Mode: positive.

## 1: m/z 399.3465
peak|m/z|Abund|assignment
1|57.0707|53|C4H9+
2|67.0549|10|C5H7+
3|69.0705|6|C5H9+
4|71.0862|100|C5H11+
5|81.0704|18|C6H9+
6|83.0496|8|C5H7O+
7|83.0860|9|C6H11+
8|85.1017|65|C6H13+
9|95.0859|27|C7H11+
10|96.8901|8|
11|97.1016|6|C7H13+
12|101.0602|50|C5H9O2+
13|109.1015|31|C8H13+
14|111.0443|66|C6H7O2+
15|111.1173|10|C8H15+
16|123.1170|8|C9H15+
17|125.0961|7|C8H13O+
18|129.0548|96|C6H9O3+
19|135.1169|7|C10H15+
20|147.0652|33|C6H11O4+
21|147.1168|11|C11H15+
22|159.1172|6|C12H15+
23|173.1324|7|C13H17+
24|187.1482|6|C14H19+
25|193.1223|7|C12H17O2+
26|193.1951|5|C14H25+
27|201.1412|6|
28|205.1955|18|C15H25+
29|213.1635|6|C16H21+
30|241.1951|10|
31|247.2416|7|
32|259.1700|7|
33|296.2945|40|
34|353.3202|61|
35|363.3044|7|
36|381.3149|22|
Call: Ion C24H47O4+, likely [M+H]+ of C24H46O4; structure open. Class: Fatty Acyls. Retention 1041 s.
Ranked candidates for C24H46O4 [M+H]+: bis(7-methyloctyl) hexanedioate, CC(C)CCCCCCOC(=O)CCCCC(=O)OCCCCCCC(C)C 0.16 | dinonyl hexanedioate, CCCCCCCCCOC(=O)CCCCC(=O)OCCCCCCCCC 0.03 | not listed 0.81

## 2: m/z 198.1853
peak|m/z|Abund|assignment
1|57.0342|3|C3H5O+
2|57.0706|8|C4H9+
3|69.0704|12|C5H9+
4|71.0498|3|C4H7O+
5|80.9484|64|
6|81.0705|13|C6H9+
7|82.9455|36|
8|83.0860|30|C6H11+
9|86.0606|7|C4H8NO+
10|93.0702|3|C7H9+
11|95.0858|11|C7H11+
12|96.0891|3|
13|97.0651|10|C6H9O+
14|97.1016|25|C7H13+
15|100.0760|11|C5H10NO+
16|107.0857|9|C8H11+
17|109.1014|4|C8H13+
18|110.1048|3|
19|111.0805|8|C7H11O+
20|114.0915|11|C6H12NO+
21|121.1011|8|C9H13+
22|123.1170|4|C9H15+
23|125.0962|7|C8H13O+
24|128.1072|8|C7H14NO+
25|135.1169|4|C10H15+
26|139.1119|3|C9H15O+
27|152.1434|4|C10H18N+
28|163.1481|47|C12H19+
29|181.1585|28|C12H21O+
30|198.1852|100|precursor
Call: The ion is C12H24NO+. May be an in-source fragment. Retention 1048 s.

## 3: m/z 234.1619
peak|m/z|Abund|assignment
1|55.0550|7|C4H7+
2|57.0706|5|C4H9+
3|59.0498|5|C3H7O+
4|69.0704|9|C5H9+
5|80.9483|7|
6|81.0704|10|C6H9+
7|83.0861|54|C6H11+
8|88.0219|22|
9|95.0860|6|C7H11+
10|96.8939|10|
11|97.0651|8|C6H9O+
12|97.1016|41|C7H13+
13|100.0759|7|C5H10NO+
14|107.0858|9|C8H11+
15|111.0807|17|C7H11O+
16|114.0915|5|C6H12NO+
17|121.1012|18|C9H13+
18|125.0960|6|C8H13O+
19|128.1070|9|C7H14NO+
20|142.1225|5|C8H16NO+
21|155.0701|8|
22|159.9834|5|
23|163.1480|55|
24|167.0876|5|
25|173.0808|21|
26|175.9431|5|
27|181.1583|22|
28|198.1853|33|C12H24NO+
29|217.1067|26|
30|234.1616|100|precursor
Call: Ion C12H25ClNO+, likely [M+H]+ of C12H24ClNO; structure open. Retention 1048 s.
Ranked candidates for C12H24ClNO [M+H]+: 12-chlorododecanamide, NC(=O)CCCCCCCCCCCCl 0.37 | not listed 0.63

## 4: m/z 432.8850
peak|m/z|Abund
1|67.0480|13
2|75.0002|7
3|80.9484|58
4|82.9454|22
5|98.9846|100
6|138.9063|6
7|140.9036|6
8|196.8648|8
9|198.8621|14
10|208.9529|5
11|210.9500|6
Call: Reads as inorganic or metal-containing ion. Retention 1061 s.

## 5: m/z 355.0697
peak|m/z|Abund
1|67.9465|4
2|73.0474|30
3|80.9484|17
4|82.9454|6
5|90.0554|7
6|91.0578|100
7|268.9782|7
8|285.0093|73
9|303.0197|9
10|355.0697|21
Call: Reads as siloxane background ion. Retention 1061 s.

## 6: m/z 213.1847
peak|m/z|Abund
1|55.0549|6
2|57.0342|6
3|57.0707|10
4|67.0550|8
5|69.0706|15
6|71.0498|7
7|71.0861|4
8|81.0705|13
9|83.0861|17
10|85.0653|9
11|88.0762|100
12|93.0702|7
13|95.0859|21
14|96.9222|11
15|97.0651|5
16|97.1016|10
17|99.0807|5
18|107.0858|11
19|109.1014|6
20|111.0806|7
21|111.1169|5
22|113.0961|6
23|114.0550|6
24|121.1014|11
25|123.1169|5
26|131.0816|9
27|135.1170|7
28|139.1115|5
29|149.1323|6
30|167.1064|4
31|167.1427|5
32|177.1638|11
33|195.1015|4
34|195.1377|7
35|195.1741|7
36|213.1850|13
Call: Ion C13H25O2+, likely [M+H]+ of C13H24O2; structure open. Retention 1061 s.

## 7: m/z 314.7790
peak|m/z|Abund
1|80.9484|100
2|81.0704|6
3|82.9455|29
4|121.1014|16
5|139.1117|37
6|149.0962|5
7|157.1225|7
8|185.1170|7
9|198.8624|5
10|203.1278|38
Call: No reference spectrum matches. Formula: undetermined. Fragments with one fitting formula: 81.0704 C6H9+. Retention 1065 s.

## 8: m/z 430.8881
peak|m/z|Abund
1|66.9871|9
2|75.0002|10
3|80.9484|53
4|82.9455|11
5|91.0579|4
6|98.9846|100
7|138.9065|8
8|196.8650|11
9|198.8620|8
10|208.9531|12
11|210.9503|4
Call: Reads as inorganic or metal-containing ion. Retention 1067 s.

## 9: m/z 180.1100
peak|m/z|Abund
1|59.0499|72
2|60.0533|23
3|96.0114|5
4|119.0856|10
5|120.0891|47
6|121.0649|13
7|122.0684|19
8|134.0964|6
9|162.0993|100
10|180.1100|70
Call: The ion is C11H15O2+. What was isolated is the M+1 isotope of that ion. Retention 1068 s.

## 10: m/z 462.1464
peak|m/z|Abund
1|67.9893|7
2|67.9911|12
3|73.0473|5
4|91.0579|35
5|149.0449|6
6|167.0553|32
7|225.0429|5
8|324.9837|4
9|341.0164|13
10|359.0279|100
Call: Reads as siloxane background ion. Retention 1080 s.

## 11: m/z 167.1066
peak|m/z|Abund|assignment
1|57.0343|10|C3H5O+
2|69.0705|8|C5H9+
3|79.0548|11|C6H7+
4|81.0704|13|C6H9+
5|83.0861|9|C6H11+
6|93.0704|19|C7H9+
7|95.0860|7|C7H11+
8|97.0652|7|C6H9O+
9|107.0495|25|C7H7O+
10|107.0858|64|C8H11+
11|109.0651|15|C7H9O+
12|109.1014|6|C8H13+
13|111.0809|10|C7H11O+
14|121.0650|9|C8H9O+
15|121.1013|37|C9H13+
16|123.1170|9|C9H15+
17|125.0599|7|C7H9O2+
18|125.0962|17|C8H13O+
19|131.0856|9|C10H11+
20|139.0752|9|C8H11O2+
21|139.1119|9|C9H15O+
22|149.0233|100|
23|149.0961|27|C10H13O+
24|149.1323|19|
25|167.1066|63|precursor
Call: Ion C10H15O2+, likely [M+H]+ of C10H14O2; structure open. Retention 1081 s.

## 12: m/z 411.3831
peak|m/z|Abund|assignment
1|55.0550|9|C4H7+
2|57.0707|89|C4H9+
3|67.0549|10|C5H7+
4|69.0705|35|C5H9+
5|71.0862|100|C5H11+
6|80.9485|7|
7|81.0704|46|C6H9+
8|83.0860|52|C6H11+
9|85.1016|8|C6H13+
10|93.0373|7|
11|95.0859|69|C7H11+
12|97.1016|66|C7H13+
13|109.1015|29|C8H13+
14|111.1171|28|C8H15+
15|119.0856|12|C9H11+
16|121.1014|8|C9H13+
17|123.1170|33|C9H15+
18|133.1013|24|C10H13+
19|137.0960|10|C9H13O+
20|137.1325|27|C10H17+
21|141.1274|41|C9H17O+
22|147.1168|22|C11H15+
23|149.1327|10|C11H17+
24|151.1119|9|C10H15O+
25|155.1430|41|C10H19O+
26|161.1324|9|C12H17+
27|163.1481|11|C12H19+
28|165.1277|9|C11H17O+
29|175.1482|10|C13H19+
30|189.1632|7|
31|245.2260|42|
32|253.2528|13|C17H33O+
33|263.2370|31|
34|281.2484|7|C18H33O2+
35|299.2573|11|
36|358.8007|7|
Call: Ion C26H51O3+, likely [M+H]+ of C26H50O3; structure open. Retention 1084 s.

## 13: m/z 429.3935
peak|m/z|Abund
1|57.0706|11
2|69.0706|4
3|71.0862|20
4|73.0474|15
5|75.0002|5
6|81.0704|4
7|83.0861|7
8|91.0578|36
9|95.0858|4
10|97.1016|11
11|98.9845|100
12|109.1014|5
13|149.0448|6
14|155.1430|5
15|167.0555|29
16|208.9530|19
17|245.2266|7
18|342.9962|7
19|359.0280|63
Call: Tentative composition C26H53O4+. This ion alone may not settle the call. Much of the strong signal is not assigned to this ion. Retention 1084 s.

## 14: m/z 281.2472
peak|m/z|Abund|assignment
1|55.0549|25|C4H7+
2|57.0707|84|C4H9+
3|67.0549|35|C5H7+
4|69.0706|76|C5H9+
5|71.0862|79|C5H11+
6|81.0704|80|C6H9+
7|83.0860|63|C6H11+
8|85.1016|27|C6H13+
9|93.0703|23|C7H9+
10|95.0859|86|C7H11+
11|97.1015|50|C7H13+
12|99.0808|7|C6H11O+
13|107.0857|13|C8H11+
14|109.1013|55|C8H13+
15|111.0442|13|C6H7O2+
16|111.1169|27|C8H15+
17|119.0856|8|C9H11+
18|121.1012|15|C9H13+
19|123.0805|8|C8H11O+
20|123.1169|27|C9H15+
21|131.9149|7|
22|133.1011|15|C10H13+
23|135.1165|7|C10H15+
24|137.0961|7|C9H13O+
25|137.1323|7|C10H17+
26|141.1271|11|C9H17O+
27|147.1166|29|C11H15+
28|149.0233|7|
29|150.0264|25|
30|161.1323|12|
31|164.9205|100|
32|165.1275|8|C11H17O+
33|175.1474|12|
34|245.2271|8|C18H29+
35|253.2523|7|C17H33O+
36|263.2361|8|
Call: The ion is C18H33O2+. Class: Fatty Acyls. Retention 1088 s.

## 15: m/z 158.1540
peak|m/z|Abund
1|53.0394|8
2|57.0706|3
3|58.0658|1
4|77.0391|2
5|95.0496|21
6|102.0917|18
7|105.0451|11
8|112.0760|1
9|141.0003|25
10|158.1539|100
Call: Ion C9H20NO+, likely [M+H]+ of C9H19NO; structure open. Retention 1091 s.

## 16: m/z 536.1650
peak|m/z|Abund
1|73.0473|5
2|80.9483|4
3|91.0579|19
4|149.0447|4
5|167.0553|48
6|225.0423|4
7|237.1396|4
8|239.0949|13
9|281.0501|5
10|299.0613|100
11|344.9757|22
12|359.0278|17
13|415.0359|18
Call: Reads as siloxane background ion. Retention 1094 s.

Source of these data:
MS platform: Q Exactive
Run type: blank
Project: MetaboLights MTBLS746 - GNPS Spatial metabolomics of in situ, host-microbe interactions (UPLC-MS/MS assay)
